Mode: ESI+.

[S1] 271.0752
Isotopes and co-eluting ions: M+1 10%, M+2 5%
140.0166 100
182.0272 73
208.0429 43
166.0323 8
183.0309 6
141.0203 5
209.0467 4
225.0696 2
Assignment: [M+H]+ of C11H14N2O4S, probably 3-(Cystein-S-yl)paracetamol, CC(=O)Nc1ccc(O)c(SCC(N)C(=O)O)c1. Likely class: Carboxylic acids and derivatives. Confidence 0.76. Retention 3.3 min. Energy setting: 35.
Annotated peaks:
- 208.0429 C10H10NO2S+ loss of CH5NO2
- 182.0272 C8H8NO2S+ (piece *Sc1cc(NC(C)=O)ccc1O)
- 166.0323 C8H8NOS+ loss of C3H7NO3
- 140.0166 C6H6NOS+ loss of C5H9NO3
Possible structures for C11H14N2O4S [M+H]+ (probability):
- 3-(Cystein-S-yl)paracetamol, CC(=O)Nc1ccc(O)c(SCC(N)C(=O)O)c1, p=76%
- none of these, p=24%

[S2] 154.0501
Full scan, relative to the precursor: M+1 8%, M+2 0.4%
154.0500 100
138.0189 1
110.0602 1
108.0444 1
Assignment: Ion C7H8NO3+, likely [M+H]+ of C7H7NO3; structure open. Confidence 0.75. Retention 3.3 min. Energy setting: 35.
Annotated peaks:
- 154.0500 C7H8NO3+ precursor
- 138.0189 C6H4NO3+ loss of CH4
- 110.0602 C6H8NO+ loss of CO2
- 108.0444 C6H6NO+ loss of CH2O2

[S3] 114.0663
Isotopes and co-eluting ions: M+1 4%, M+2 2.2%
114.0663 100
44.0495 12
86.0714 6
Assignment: [M+H]+ of C4H7N3O, probably Creatinine, CN1CC(=O)NC1=N. Confidence 0.85. Retention 3.4 min. Energy setting: 35.
Annotated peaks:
- 114.0663 C4H8N3O+ precursor
- 86.0714 C3H8N3+ loss of CO
- 44.0495 C2H6N+ loss of C2H2N2O
Possible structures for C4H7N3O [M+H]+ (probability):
- Creatinine, CN1CC(=O)NC1=N, p=85%
- none of these, p=15%

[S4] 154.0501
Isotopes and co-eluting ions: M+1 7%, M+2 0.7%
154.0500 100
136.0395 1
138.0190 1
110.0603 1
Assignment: Ion C7H8NO3+, likely [M+H]+ of C7H7NO3; structure open. Confidence 0.75. Retention 3.4 min. Energy setting: 35.
Annotated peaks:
- 154.0500 C7H8NO3+ precursor
- 138.0190 C6H4NO3+ loss of CH4
- 136.0395 C7H6NO2+ loss of H2O
- 110.0603 C6H8NO+ loss of CO2
Possible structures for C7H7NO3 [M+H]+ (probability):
- 3-amino-4-hydroxybenzoic acid, Nc1cc(C(=O)O)ccc1O, p=5%
- 2-methyl-6-oxopyridine-1-carboxylic acid, Cc1cccc(=O)n1C(=O)O, p=4%
- 3-amino-5-hydroxybenzoic acid, Nc1cc(O)cc(C(=O)O)c1, p=4%
- none of these, p=87%

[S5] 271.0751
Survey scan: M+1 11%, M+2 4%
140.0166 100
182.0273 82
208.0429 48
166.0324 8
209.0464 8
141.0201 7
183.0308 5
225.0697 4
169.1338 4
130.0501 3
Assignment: [M+H]+ of C11H14N2O4S, probably 3-(Cystein-S-yl)paracetamol, CC(=O)Nc1ccc(O)c(SCC(N)C(=O)O)c1. Confidence 0.76. Retention 3.4 min. Energy setting: 35.
Annotated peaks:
- 225.0697 C10H13N2O2S+ loss of CH2O2
- 208.0429 C10H10NO2S+ loss of CH5NO2
- 182.0273 C8H8NO2S+ (piece *Sc1cc(NC(C)=O)ccc1O)
- 166.0324 C8H8NOS+ loss of C3H7NO3
- 140.0166 C6H6NOS+ loss of C5H9NO3
Possible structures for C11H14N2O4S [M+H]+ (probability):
- 3-(Cystein-S-yl)paracetamol, CC(=O)Nc1ccc(O)c(SCC(N)C(=O)O)c1, p=76%
- none of these, p=24%

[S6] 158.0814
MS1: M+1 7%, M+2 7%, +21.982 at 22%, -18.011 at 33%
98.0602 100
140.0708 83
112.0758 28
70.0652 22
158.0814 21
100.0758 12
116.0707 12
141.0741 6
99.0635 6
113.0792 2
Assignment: Composition C7H12NO3+; not identified further. A better scan would help confirm this. Confidence 0.98. Retention 3.4 min. Energy setting: 35.
Annotated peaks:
- 158.0814 C7H12NO3+ precursor
- 140.0708 C7H10NO2+ loss of H2O
- 116.0707 C5H10NO2+ loss of C2H2O
- 112.0758 C6H10NO+ loss of CH2O2
- 100.0758 C5H10NO+ loss of C2H2O2
- 98.0602 C5H8NO+ loss of C2H4O2
- 70.0652 C4H8N+ loss of C3H4O3

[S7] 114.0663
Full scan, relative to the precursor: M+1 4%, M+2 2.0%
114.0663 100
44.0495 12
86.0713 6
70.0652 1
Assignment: Ion C4H8N3O+, likely [M+H]+ of C4H7N3O; structure open. Confidence 0.82. Retention 3.4 min. Energy setting: 35.
Annotated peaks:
- 114.0663 C4H8N3O+ precursor
- 86.0713 C3H8N3+ loss of CO
- 44.0495 C2H6N+ loss of C2H2N2O
Possible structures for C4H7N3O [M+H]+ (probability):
- Creatinine, CN1CC(=O)NC1=N, p=33%
- none of these, p=67%

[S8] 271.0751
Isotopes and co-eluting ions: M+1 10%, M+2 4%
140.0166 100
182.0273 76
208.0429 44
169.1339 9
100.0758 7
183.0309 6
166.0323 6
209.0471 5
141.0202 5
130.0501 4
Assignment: [M+H]+ of C11H14N2O4S, probably 3-(Cystein-S-yl)paracetamol, CC(=O)Nc1ccc(O)c(SCC(N)C(=O)O)c1. Confidence 0.76. Retention 3.4 min. Energy setting: 35.
Annotated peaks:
- 208.0429 C10H10NO2S+ loss of CH5NO2
- 182.0273 C8H8NO2S+ (piece *Sc1cc(NC(C)=O)ccc1O)
- 166.0323 C8H8NOS+ loss of C3H7NO3
- 140.0166 C6H6NOS+ loss of C5H9NO3
- 100.0758 C5H10NO+ loss of C6H5NO3S
Possible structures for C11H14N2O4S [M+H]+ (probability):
- 3-(Cystein-S-yl)paracetamol, CC(=O)Nc1ccc(O)c(SCC(N)C(=O)O)c1, p=76%
- none of these, p=24%

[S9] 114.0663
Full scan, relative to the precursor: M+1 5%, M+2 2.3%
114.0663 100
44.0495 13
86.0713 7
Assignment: [M+H]+ of C4H7N3O, probably Creatinine, CN1CC(=O)NC1=N. Confidence 0.85. Retention 3.4 min. Energy setting: 35.
Annotated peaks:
- 114.0663 C4H8N3O+ precursor
- 86.0713 C3H8N3+ loss of CO
- 44.0495 C2H6N+ loss of C2H2N2O
Possible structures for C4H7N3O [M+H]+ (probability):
- Creatinine, CN1CC(=O)NC1=N, p=85%
- none of these, p=15%

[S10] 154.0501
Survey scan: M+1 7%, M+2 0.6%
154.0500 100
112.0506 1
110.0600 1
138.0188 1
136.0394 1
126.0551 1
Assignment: Ion C7H8NO3+, likely [M+H]+ of C7H7NO3; structure open. Confidence 0.99. Retention 3.4 min. Energy setting: 35.
Annotated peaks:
- 154.0500 C7H8NO3+ precursor
- 138.0188 C6H4NO3+ loss of CH4
- 136.0394 C7H6NO2+ loss of H2O
- 126.0551 C6H8NO2+ loss of CO
- 110.0600 C6H8NO+ loss of CO2
Possible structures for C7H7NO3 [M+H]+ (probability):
- 5-Aminosalicylic acid, Nc1ccc(O)c(C(=O)O)c1, p=31%
- 3-amino-4-hydroxybenzoic acid, Nc1cc(C(=O)O)ccc1O, p=13%
- 3-amino-5-hydroxybenzoic acid, Nc1cc(O)cc(C(=O)O)c1, p=5%
- 5-hydroxy-6-methylidene-1H-pyridine-2-carboxylic acid, C=C1NC(C(=O)O)=CC=C1O, p=4%
- 2,3-dihydropyrrolo[2,1-b][1,3]oxazole-5-carboxylic acid, O=C(O)c1ccc2n1CCO2, p=3%
- none of these, p=44%

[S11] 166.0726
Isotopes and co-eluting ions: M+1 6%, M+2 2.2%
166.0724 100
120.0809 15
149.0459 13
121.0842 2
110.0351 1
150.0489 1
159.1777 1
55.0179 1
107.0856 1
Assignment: Composition C6H8N5O+; not identified further. Retention 3.4 min. Energy setting: 35.

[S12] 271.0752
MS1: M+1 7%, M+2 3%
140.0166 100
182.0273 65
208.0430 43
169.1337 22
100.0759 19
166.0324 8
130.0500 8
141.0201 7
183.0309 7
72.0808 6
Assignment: [M+H]+ of C11H14N2O4S, probably 3-(Cystein-S-yl)paracetamol, CC(=O)Nc1ccc(O)c(SCC(N)C(=O)O)c1. Likely class: Carboxylic acids and derivatives. Confidence 0.74. Retention 3.4 min. Energy setting: 35.
Annotated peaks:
- 208.0430 C10H10NO2S+ loss of CH5NO2
- 182.0273 C8H8NO2S+ (piece *Sc1cc(NC(C)=O)ccc1O)
- 166.0324 C8H8NOS+ loss of C3H7NO3
- 140.0166 C6H6NOS+ loss of C5H9NO3
- 130.0500 C5H8NO3+ loss of C6H7NOS
- 100.0759 C5H10NO+ loss of C6H5NO3S
- 72.0808 C4H10N+ loss of C7H5NO4S
Possible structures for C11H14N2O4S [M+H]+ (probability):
- 3-(Cystein-S-yl)paracetamol, CC(=O)Nc1ccc(O)c(SCC(N)C(=O)O)c1, p=74%
- none of these, p=26%

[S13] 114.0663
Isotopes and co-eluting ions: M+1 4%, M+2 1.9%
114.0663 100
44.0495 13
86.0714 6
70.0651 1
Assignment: Ion C4H8N3O+, likely [M+H]+ of C4H7N3O; structure open. Confidence 0.82. Retention 3.4 min. Energy setting: 35.
Annotated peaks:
- 114.0663 C4H8N3O+ precursor
- 86.0714 C3H8N3+ loss of CO
- 44.0495 C2H6N+ loss of C2H2N2O
Possible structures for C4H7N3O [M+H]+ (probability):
- Creatinine, CN1CC(=O)NC1=N, p=31%
- none of these, p=69%

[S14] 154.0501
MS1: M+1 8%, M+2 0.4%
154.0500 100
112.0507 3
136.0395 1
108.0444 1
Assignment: Ion C7H8NO3+, likely [M+H]+ of C7H7NO3; structure open. Retention 3.4 min. Energy setting: 35.

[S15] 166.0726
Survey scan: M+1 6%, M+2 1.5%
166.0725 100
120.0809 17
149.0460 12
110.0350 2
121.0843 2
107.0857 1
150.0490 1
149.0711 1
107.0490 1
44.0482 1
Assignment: Ion formula probably C6H8N5O+. The call may need more than this one scan. Retention 3.4 min. Energy setting: 35.

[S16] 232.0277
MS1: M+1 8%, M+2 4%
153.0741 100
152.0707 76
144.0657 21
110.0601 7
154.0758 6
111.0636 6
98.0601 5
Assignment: Composition C8H10NO5S+; not identified further. Much of the strong signal is not assigned to this ion. Retention 3.4 min. Energy setting: 35.

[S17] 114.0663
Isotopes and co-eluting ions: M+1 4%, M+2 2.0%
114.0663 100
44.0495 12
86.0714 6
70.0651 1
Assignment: Ion C4H8N3O+, likely [M+H]+ of C4H7N3O; structure open. Confidence 0.78. Retention 3.4 min. Energy setting: 35.
Annotated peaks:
- 114.0663 C4H8N3O+ precursor
- 86.0714 C3H8N3+ loss of CO
- 44.0495 C2H6N+ loss of C2H2N2O
Possible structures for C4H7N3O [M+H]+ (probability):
- Creatinine, CN1CC(=O)NC1=N, p=36%
- none of these, p=64%

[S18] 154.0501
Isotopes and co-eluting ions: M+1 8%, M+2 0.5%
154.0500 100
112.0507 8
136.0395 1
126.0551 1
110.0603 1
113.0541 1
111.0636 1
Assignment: Ion C7H8NO3+, likely [M+H]+ of C7H7NO3; structure open. Retention 3.4 min. Energy setting: 35.

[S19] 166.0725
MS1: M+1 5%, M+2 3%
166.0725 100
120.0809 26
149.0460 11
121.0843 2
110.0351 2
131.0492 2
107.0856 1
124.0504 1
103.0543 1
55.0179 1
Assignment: Ion formula probably C6H8N5O+. Retention 3.4 min. Energy setting: 35.

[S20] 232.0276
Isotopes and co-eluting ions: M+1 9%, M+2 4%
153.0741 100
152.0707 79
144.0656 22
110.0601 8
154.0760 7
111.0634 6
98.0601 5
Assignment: Composition C8H10NO5S+; not identified further. Confidence 0.99. Retention 3.4 min. Energy setting: 35.
Annotated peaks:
- 152.0707 C8H10NO2+ loss of SO3
- 144.0656 C6H10NO3+ loss of C2O2S
- 110.0601 C6H8NO+ loss of C2H2O4S
- 98.0601 C5H8NO+ loss of C3H2O4S

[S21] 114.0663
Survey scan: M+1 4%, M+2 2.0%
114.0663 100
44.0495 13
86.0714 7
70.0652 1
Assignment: Ion C4H8N3O+, likely [M+H]+ of C4H7N3O; structure open. Confidence 0.82. Retention 3.4 min. Energy setting: 35.
Annotated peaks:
- 114.0663 C4H8N3O+ precursor
- 86.0714 C3H8N3+ loss of CO
- 44.0495 C2H6N+ loss of C2H2N2O
Possible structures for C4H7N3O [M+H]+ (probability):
- Creatinine, CN1CC(=O)NC1=N, p=30%
- none of these, p=70%

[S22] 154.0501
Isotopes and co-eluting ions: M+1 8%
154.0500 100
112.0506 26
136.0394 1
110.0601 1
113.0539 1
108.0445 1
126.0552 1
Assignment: Composition C7H8NO3+; not identified further. Retention 3.4 min. Energy setting: 35.

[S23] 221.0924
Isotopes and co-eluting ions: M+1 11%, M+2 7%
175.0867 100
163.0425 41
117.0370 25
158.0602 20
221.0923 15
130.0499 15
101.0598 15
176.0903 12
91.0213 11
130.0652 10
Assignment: Tentatively Oxindolylalanine, NC(CC1C(=O)Nc2ccccc21)C(=O)O (C11H12N2O3, [M+H]+). Confidence 0.64. Retention 3.4 min. Energy setting: 35.
Annotated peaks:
- 221.0923 C11H13N2O3+ precursor
- 175.0867 C10H11N2O+ loss of CH2O2
- 158.0602 C10H8NO+ loss of CH5NO2
- 130.0652 C9H8N+ loss of C2H5NO3
- 130.0499 C5H8NO3+ loss of C6H5N
- 101.0598 C5H9O2+ loss of C6H4N2O
Possible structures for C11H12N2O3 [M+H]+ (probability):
- Oxindolylalanine, NC(CC1C(=O)Nc2ccccc21)C(=O)O, p=64%
- O=C(O)C1CC2c3ccccc3NOC2N1, p=5%
- none of these, p=31%

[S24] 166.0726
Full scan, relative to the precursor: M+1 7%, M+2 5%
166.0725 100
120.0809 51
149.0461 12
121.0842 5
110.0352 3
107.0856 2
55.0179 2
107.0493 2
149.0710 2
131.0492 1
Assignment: Ion formula probably C6H8N5O+. The call may need more than this one scan. Retention 3.4 min. Energy setting: 35.

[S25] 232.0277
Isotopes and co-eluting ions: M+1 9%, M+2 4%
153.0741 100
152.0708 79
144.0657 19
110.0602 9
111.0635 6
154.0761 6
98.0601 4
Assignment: Composition C8H10NO5S+; not identified further. Much of the strong signal is not assigned to this ion. Retention 3.4 min. Energy setting: 35.

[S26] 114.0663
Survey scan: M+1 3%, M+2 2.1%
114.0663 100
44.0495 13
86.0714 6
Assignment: [M+H]+ of C4H7N3O, probably Creatinine, CN1CC(=O)NC1=N. Confidence 0.85. Retention 3.5 min. Energy setting: 35.
Annotated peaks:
- 114.0663 C4H8N3O+ precursor
- 86.0714 C3H8N3+ loss of CO
- 44.0495 C2H6N+ loss of C2H2N2O
Possible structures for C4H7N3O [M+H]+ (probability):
- Creatinine, CN1CC(=O)NC1=N, p=85%
- none of these, p=15%

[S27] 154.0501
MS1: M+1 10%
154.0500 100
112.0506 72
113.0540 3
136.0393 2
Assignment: Composition C7H8NO3+; not identified further. A better scan would help confirm this. Retention 3.5 min. Energy setting: 35.

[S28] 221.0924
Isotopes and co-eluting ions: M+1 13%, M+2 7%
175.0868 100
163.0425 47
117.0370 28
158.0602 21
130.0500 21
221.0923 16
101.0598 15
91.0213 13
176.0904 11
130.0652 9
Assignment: Tentatively Oxindolylalanine, NC(CC1C(=O)Nc2ccccc21)C(=O)O (C11H12N2O3, [M+H]+). Confidence 0.64. Retention 3.5 min. Energy setting: 35.
Annotated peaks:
- 221.0923 C11H13N2O3+ precursor
- 175.0868 C10H11N2O+ loss of CH2O2
- 158.0602 C10H8NO+ loss of CH5NO2
- 130.0652 C9H8N+ loss of C2H5NO3
- 130.0500 C5H8NO3+ loss of C6H5N
- 101.0598 C5H9O2+ loss of C6H4N2O
Possible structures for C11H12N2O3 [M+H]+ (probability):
- Oxindolylalanine, NC(CC1C(=O)Nc2ccccc21)C(=O)O, p=64%
- O=C(O)C1CC2c3ccccc3NOC2N1, p=5%
- none of these, p=31%

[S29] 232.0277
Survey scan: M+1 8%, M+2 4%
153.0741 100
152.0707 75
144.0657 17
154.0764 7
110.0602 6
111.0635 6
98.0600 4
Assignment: Composition C8H10NO5S+; not identified further. Much of the strong signal is not assigned to this ion. Retention 3.5 min. Energy setting: 35.

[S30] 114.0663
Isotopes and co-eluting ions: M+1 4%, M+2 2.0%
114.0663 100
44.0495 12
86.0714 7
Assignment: [M+H]+ of C4H7N3O, probably Creatinine, CN1CC(=O)NC1=N. Confidence 0.85. Retention 3.5 min. Energy setting: 35.
Annotated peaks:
- 114.0663 C4H8N3O+ precursor
- 86.0714 C3H8N3+ loss of CO
- 44.0495 C2H6N+ loss of C2H2N2O
Possible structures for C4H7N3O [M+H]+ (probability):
- Creatinine, CN1CC(=O)NC1=N, p=85%
- none of these, p=15%

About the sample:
Mass spectrometer: Thermo Orbitrap Exploris 480
Study design: Urine metabolite profiling of men at baseline altitude and after a month at high altitude to find metabolic changes caused by hypobaric hypoxia.
Sample metadata: run type: pooled QC; sample source: Solvent Mixture; material: Urine; chromatography: Reversed phase; ACQUITY UPLC HSS C18 (100 x 2.1mm,1.8um)
Dataset: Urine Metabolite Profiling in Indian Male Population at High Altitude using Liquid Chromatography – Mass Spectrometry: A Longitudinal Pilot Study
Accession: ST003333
